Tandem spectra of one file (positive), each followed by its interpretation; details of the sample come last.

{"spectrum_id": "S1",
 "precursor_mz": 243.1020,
 "peak_list": [[243.102, 100, "C15H15O3+ precursor"], [189.054, 50, "C11H9O3+ (loss of C4H6)"], [131.049, 22, "C9H7O+"], [201.057, 18], [159.045, 13, "C10H7O2+ (loss of C5H8O)"], [173.059, 12, "C11H9O2+ (loss of C4H6O)"], [187.038, 12, "C11H7O3+ (loss of C4H8)"], [190.057, 10], [175.037, 9], [188.040, 5], [161.058, 5], [128.062, 5], [228.077, 5], [132.055, 4], [227.070, 4, "C14H11O3+ (loss of CH4)"], [185.058, 4], [203.074, 4], [143.051, 4]]}
Composition C15H15O3+; not identified further. A better scan would help confirm this. Estimated probability 0.98. RT 544 s.
Candidates, with the chance of each: Auraptenol, C=C(C)C(O)Cc1c(OC)ccc2ccc(=O)oc12 as [M+H-H2O]+, p=0.18; 2-methyl-2-prop-1-en-2-yl-1H-furo[3,2-f]chromen-7-one, C=C(C)C1(C)Cc2c(ccc3oc(=O)ccc23)O1 as [M+H]+, p=0.06; C=C(C)C1Cc2c(ccc3oc(C)cc(=O)c23)O1 as [M+H]+, p=0.06; other, p=0.70

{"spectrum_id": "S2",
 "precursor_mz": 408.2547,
 "peak_list": [[408.254, 100, "C26H34NO3+ precursor"], [187.076, 44, "C12H11O2+"], [121.028, 30, "C7H5O2+"], [246.113, 28, "C14H16NO3+"], [173.094, 7], [188.079, 6], [107.048, 5, "C7H7O+"], [105.035, 4], [245.078, 4], [405.127, 3], [247.117, 3], [246.084, 3], [229.085, 2, "C14H13O3+"], [122.030, 2], [230.115, 2], [86.023, 2, "C3H4NO2+"], [180.063, 2], [189.083, 2]]}
Tentative composition C26H34NO3+. A better scan would help confirm this. Estimated probability 0.78. RT 547 s.

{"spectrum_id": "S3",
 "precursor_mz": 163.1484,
 "peak_list": [[163.147, 100, "C12H19+ precursor"], [107.086, 62, "C8H11+ (loss of C4H8)"], [93.069, 18, "C7H9+ (loss of C5H10)"], [81.069, 14], [83.053, 10], [95.088, 8], [117.054, 8], [106.074, 7], [135.119, 6], [152.034, 5], [121.099, 5], [134.103, 5], [99.045, 5], [133.098, 4], [108.083, 4], [105.079, 3], [91.058, 3]]}
Composition C12H19+; not identified further. A better scan would help confirm this. Estimated probability 0.98. RT 549 s.

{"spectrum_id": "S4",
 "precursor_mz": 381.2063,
 "peak_list": [[313.144, 100, "C19H21O4+ (loss of C5H8)"], [257.081, 70, "C15H13O4+"], [314.146, 17], [215.033, 14, "C12H7O4+"], [258.084, 11], [215.071, 9, "C13H11O3+"], [381.208, 6, "C24H29O4+ precursor"], [271.096, 5, "C16H15O4+"]]}
Likely formula C24H28O4 ([M+H]+, ion C24H29O4+). Class: Coumarins and derivatives. Estimated probability 0.86. RT 560 s.
Candidates for C24H28O4 [M+H]+, with the chance of each: Ponfolin, C=CC(C)(C)Oc1c2c(c(C(C)(C)C=C)c3oc(=O)ccc13)OC(C)(C)C=C2, p=0.48; Clausarin, C=CC(C)(C)c1cc2c(O)c3c(c(C(C)(C)C=C)c2oc1=O)OC(C)(C)C=C3, p=0.06; other, p=0.46

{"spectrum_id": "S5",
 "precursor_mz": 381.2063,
 "peak_list": [[313.144, 100, "C19H21O4+ (loss of C5H8)"], [257.082, 57, "C15H13O4+"], [314.147, 17], [258.085, 9], [215.034, 9, "C12H7O4+"], [381.206, 7, "C24H29O4+ precursor"], [215.070, 5, "C13H11O3+"]]}
Likely formula C24H28O4 ([M+H]+, ion C24H29O4+). Class: Coumarins and derivatives. Estimated probability 0.87. RT 560 s.
Candidates for C24H28O4 [M+H]+, with the chance of each: Ponfolin, C=CC(C)(C)Oc1c2c(c(C(C)(C)C=C)c3oc(=O)ccc13)OC(C)(C)C=C2, p=0.48; Clausarin, C=CC(C)(C)c1cc2c(O)c3c(c(C(C)(C)C=C)c2oc1=O)OC(C)(C)C=C3, p=0.06; other, p=0.46

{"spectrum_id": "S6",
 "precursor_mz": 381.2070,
 "peak_list": [[313.144, 100, "C19H21O4+ (loss of C5H8)"], [257.081, 54, "C15H13O4+"], [314.147, 18], [215.033, 9, "C12H7O4+"], [258.085, 9], [381.206, 8, "C24H29O4+ precursor"], [215.070, 6, "C13H11O3+"]]}
Likely formula C24H28O4 ([M+H]+, ion C24H29O4+). Class: Coumarins and derivatives. Estimated probability 0.87. RT 562 s.
Candidates for C24H28O4 [M+H]+, with the chance of each: Ponfolin, C=CC(C)(C)Oc1c2c(c(C(C)(C)C=C)c3oc(=O)ccc13)OC(C)(C)C=C2, p=0.48; Clausarin, C=CC(C)(C)c1cc2c(O)c3c(c(C(C)(C)C=C)c2oc1=O)OC(C)(C)C=C3, p=0.06; other, p=0.46

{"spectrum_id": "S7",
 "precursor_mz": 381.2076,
 "peak_list": [[313.144, 100, "C19H21O4+ (loss of C5H8)"], [257.081, 29, "C15H13O4+"], [314.147, 18], [381.208, 13, "C24H29O4+ precursor"], [271.098, 12, "C16H15O4+"], [215.034, 6, "C12H7O4+"], [333.245, 6], [258.087, 5], [215.070, 4, "C13H11O3+"]]}
Likely formula C24H28O4 ([M+H]+, ion C24H29O4+). Class: Coumarins and derivatives. Estimated probability 0.86. RT 563 s.
Candidates for C24H28O4 [M+H]+, with the chance of each: Ponfolin, C=CC(C)(C)Oc1c2c(c(C(C)(C)C=C)c3oc(=O)ccc13)OC(C)(C)C=C2, p=0.48; Clausarin, C=CC(C)(C)c1cc2c(O)c3c(c(C(C)(C)C=C)c2oc1=O)OC(C)(C)C=C3, p=0.06; other, p=0.46

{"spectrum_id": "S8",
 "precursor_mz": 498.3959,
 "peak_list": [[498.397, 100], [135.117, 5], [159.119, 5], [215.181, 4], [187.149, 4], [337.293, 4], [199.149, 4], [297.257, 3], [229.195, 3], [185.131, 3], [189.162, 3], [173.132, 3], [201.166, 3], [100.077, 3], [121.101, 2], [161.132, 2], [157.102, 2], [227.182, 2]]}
Tentative composition C32H52NO3+. A better scan would help confirm this. RT 563 s.

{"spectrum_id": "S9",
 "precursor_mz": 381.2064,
 "peak_list": [[313.145, 100, "C19H21O4+ (loss of C5H8)"], [257.080, 27, "C15H13O4+"], [333.243, 23], [314.147, 16], [271.097, 14, "C16H15O4+"], [381.206, 12, "C24H29O4+ precursor"], [315.231, 11], [95.086, 10, "C7H11+"], [109.101, 9, "C8H13+"], [81.070, 9, "C6H9+"], [123.117, 7, "C9H15+"], [215.034, 6, "C12H7O4+"], [121.101, 6, "C9H13+"], [215.069, 6], [229.052, 6], [379.288, 5], [93.071, 5, "C7H9+"], [289.254, 5]]}
Likely formula C24H28O4 ([M+H]+, ion C24H29O4+). Class: Coumarins and derivatives. Estimated probability 0.82. RT 564 s.
Candidates for C24H28O4 [M+H]+, with the chance of each: Ponfolin, C=CC(C)(C)Oc1c2c(c(C(C)(C)C=C)c3oc(=O)ccc13)OC(C)(C)C=C2, p=0.48; Clausarin, C=CC(C)(C)c1cc2c(O)c3c(c(C(C)(C)C=C)c2oc1=O)OC(C)(C)C=C3, p=0.06; other, p=0.46

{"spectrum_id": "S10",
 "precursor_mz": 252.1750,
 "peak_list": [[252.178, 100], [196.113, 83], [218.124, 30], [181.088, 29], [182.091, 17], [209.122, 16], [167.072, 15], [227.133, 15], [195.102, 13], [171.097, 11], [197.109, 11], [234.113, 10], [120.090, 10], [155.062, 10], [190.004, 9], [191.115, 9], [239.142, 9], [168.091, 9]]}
Losses from the precursor: C4H8 to 196.113. RT 565 s.

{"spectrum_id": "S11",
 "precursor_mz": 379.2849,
 "peak_list": [[333.243, 100, "C21H33O3+ (loss of C2H6O)"], [313.145, 40], [315.233, 38, "C21H31O2+ (loss of C2H8O2)"], [379.284, 30, "C23H39O4+ precursor"], [95.085, 18, "C7H11+"], [334.246, 16], [81.070, 15, "C6H9+"], [109.101, 15, "C8H13+"], [135.119, 13], [316.236, 12], [123.116, 11], [289.254, 10, "C20H33O+ (loss of C3H6O3)"], [257.080, 9], [314.148, 8], [287.234, 8], [121.102, 7, "C9H13+"], [271.097, 7], [159.117, 7, "C12H15+"]]}
Likely formula C23H38O4 ([M+H]+, ion C23H39O4+). Estimated probability 0.81. RT 566 s.

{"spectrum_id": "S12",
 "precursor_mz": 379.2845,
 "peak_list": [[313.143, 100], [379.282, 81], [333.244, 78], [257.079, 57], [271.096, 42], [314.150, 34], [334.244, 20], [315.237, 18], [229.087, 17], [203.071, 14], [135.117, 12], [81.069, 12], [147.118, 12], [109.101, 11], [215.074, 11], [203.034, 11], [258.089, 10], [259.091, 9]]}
Composition C23H39O4+; not identified further. A better scan would help confirm this. Some main peaks are unassigned, so the spectrum may be mixed. RT 567 s.

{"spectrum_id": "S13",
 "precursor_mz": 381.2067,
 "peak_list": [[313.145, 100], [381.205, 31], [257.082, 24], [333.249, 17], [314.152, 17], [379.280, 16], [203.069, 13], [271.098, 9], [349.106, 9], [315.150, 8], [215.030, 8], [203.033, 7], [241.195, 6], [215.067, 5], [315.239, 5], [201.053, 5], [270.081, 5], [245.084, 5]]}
Tentative composition C24H29O4+. A better scan would help confirm this. RT 569 s.

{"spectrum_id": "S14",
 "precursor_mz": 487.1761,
 "peak_list": [[245.082, 100, "C14H13O4+"], [487.177, 44, "C29H27O7+ precursor"], [246.083, 18], [203.033, 11, "C11H7O4+"], [191.034, 7, "C10H7O4+"], [243.101, 7, "C15H15O3+"], [431.114, 6, "C25H19O7+ (loss of C4H8)"], [259.098, 5, "C15H15O4+"], [189.051, 4], [203.071, 4, "C12H11O3+"], [485.203, 4]]}
Likely formula C29H26O7 ([M+H]+, ion C29H27O7+). Class: Coumarins and derivatives. Estimated probability 0.80. RT 570 s.

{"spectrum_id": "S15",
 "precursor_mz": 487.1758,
 "peak_list": [[245.081, 100, "C14H13O4+"], [487.175, 39, "C29H27O7+ precursor"], [246.085, 13], [243.106, 10], [203.034, 10, "C11H7O4+"], [253.085, 7, "C16H13O3+"], [175.039, 6, "C10H7O3+"], [189.057, 6], [431.117, 4], [259.101, 4]]}
Likely formula C29H26O7 ([M+H]+, ion C29H27O7+). Class: Coumarins and derivatives. Estimated probability 0.80. RT 571 s.

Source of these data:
Sample origin: Citrus sinensis
Mass spectrometer: maXis 4G
Preparation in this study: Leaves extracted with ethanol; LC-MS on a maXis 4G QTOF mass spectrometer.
Method: maXis 4G LC-MS
Material: leaf
Extract: ethanol
Title: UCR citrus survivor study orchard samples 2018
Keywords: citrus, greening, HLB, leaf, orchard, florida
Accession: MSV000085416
